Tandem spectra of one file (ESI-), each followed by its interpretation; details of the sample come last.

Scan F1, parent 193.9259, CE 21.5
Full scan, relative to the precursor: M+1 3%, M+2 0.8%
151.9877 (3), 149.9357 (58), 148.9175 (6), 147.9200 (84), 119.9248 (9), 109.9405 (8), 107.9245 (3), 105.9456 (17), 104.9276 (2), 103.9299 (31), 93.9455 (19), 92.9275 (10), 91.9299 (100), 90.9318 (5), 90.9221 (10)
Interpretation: Likely inorganic or metal-containing ion. (p = 0.80). It comes off at 6.8 min.

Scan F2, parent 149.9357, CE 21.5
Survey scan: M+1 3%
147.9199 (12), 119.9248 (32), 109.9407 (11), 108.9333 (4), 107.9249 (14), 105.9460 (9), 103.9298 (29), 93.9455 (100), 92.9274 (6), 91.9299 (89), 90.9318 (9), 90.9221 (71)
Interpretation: Likely inorganic or metal-containing ion. (p = 0.80). It comes off at 6.9 min.

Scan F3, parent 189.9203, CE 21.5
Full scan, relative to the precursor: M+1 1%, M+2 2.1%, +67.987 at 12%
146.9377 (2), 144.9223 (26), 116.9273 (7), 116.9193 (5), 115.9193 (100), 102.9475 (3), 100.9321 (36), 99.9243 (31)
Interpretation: Likely inorganic or metal-containing ion. (p = 0.80). It comes off at 6.8 min.

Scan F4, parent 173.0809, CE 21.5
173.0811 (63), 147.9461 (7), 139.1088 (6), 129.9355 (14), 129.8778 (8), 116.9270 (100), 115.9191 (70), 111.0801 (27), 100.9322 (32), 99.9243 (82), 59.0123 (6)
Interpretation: Likely inorganic or metal-containing ion. (p = 0.80). It comes off at 6.9 min.

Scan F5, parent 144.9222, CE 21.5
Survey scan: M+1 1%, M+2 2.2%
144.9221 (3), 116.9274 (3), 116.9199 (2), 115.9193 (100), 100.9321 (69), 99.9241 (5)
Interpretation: Likely inorganic or metal-containing ion. (p = 0.80). It comes off at 6.9 min.

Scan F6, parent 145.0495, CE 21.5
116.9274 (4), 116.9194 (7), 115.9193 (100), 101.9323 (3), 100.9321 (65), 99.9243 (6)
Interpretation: Likely inorganic or metal-containing ion. (p = 0.80) The spectrum may be mixed. It comes off at 6.9 min.

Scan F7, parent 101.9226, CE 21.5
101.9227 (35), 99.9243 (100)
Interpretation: Likely inorganic or metal-containing ion. A better scan would help confirm this. (p = 0.78) The spectrum may be mixed. It comes off at 6.9 min.

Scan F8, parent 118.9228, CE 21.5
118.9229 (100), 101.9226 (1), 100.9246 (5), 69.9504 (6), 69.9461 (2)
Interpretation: Likely inorganic or metal-containing ion. (p = 0.80). It comes off at 6.9 min.

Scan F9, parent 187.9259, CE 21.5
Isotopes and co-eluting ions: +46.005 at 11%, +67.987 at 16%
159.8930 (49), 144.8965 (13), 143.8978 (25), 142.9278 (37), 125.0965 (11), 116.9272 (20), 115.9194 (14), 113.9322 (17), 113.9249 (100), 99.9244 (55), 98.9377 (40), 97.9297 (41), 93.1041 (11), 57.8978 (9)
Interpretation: Likely inorganic or metal-containing ion. (p = 0.80). It comes off at 6.8 min.

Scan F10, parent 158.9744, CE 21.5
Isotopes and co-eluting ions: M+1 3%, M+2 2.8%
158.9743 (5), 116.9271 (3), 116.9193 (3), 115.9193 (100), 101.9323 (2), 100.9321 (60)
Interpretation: Likely inorganic or metal-containing ion. (p = 0.80). It comes off at 6.9 min.

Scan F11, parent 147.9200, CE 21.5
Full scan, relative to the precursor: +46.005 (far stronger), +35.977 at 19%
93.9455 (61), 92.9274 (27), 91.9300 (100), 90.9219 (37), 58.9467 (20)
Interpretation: Likely inorganic or metal-containing ion. (p = 0.80). It comes off at 6.9 min.

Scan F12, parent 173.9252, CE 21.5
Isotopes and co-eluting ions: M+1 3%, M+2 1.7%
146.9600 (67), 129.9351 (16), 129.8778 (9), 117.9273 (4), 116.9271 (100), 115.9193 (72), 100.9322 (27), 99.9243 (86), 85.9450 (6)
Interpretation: Likely inorganic or metal-containing ion. (p = 0.80). It comes off at 6.8 min.

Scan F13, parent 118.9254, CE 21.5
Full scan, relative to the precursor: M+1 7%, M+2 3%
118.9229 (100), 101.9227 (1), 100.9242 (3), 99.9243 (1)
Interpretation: Likely inorganic or metal-containing ion. (p = 0.80). It comes off at 6.9 min.

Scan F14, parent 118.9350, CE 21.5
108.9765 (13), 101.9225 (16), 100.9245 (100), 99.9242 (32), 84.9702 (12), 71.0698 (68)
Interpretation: Likely inorganic or metal-containing ion. A better scan would help confirm this. (p = 0.78) The spectrum may be mixed. It comes off at 6.8 min.

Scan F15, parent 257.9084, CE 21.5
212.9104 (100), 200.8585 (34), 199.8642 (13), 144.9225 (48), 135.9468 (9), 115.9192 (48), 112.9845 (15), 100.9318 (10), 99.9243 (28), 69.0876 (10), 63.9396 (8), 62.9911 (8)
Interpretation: Likely inorganic or metal-containing ion. (p = 0.80). It comes off at 6.9 min.

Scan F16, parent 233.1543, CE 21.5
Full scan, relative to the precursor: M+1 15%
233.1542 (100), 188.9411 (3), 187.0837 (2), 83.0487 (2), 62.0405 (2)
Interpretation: Ion formula probably C15H21O2-. A better scan would help confirm this. It comes off at 6.9 min.

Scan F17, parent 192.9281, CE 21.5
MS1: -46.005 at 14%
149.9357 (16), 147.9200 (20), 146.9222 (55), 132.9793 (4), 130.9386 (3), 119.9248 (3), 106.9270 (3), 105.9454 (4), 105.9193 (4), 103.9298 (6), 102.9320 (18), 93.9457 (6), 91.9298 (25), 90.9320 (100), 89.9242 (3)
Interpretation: Likely inorganic or metal-containing ion. (p = 0.80). It comes off at 6.9 min.

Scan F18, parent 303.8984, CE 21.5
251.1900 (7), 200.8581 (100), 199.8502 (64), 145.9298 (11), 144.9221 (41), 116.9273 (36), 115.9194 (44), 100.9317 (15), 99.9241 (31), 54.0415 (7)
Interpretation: Likely inorganic or metal-containing ion. (p = 0.80). It comes off at 6.8 min.

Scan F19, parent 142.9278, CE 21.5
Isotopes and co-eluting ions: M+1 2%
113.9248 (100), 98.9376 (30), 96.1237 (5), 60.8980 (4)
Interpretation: Likely inorganic or metal-containing ion. (p = 0.65). It comes off at 6.8 min.

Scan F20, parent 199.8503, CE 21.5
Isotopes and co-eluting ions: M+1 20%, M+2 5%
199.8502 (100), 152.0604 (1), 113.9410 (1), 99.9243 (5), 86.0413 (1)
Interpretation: Likely inorganic or metal-containing ion. (p = 0.65). It comes off at 6.8 min.

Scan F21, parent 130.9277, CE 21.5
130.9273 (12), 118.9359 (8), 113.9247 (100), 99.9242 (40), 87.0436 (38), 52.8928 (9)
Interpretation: Likely inorganic or metal-containing ion. (p = 0.80). It comes off at 6.9 min.

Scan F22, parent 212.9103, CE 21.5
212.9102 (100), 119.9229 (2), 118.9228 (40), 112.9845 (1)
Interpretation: Likely inorganic or metal-containing ion. (p = 0.80). It comes off at 6.8 min.

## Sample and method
Organism: Solanum lycopersicum
Acquired on: Thermo Q Exactive Plus Orbitrap
This injection: strain: Moneymaker; method: C30 reversed phase, negative mode; extract: isopropanol/chloroform/methanol lipid extraction; treatment: hypoxia (48 h waterlogging); material: roots; chromatography: Reversed phase; Thermo Accucore C30 (150 x 2.1mm,2.6um)
Project: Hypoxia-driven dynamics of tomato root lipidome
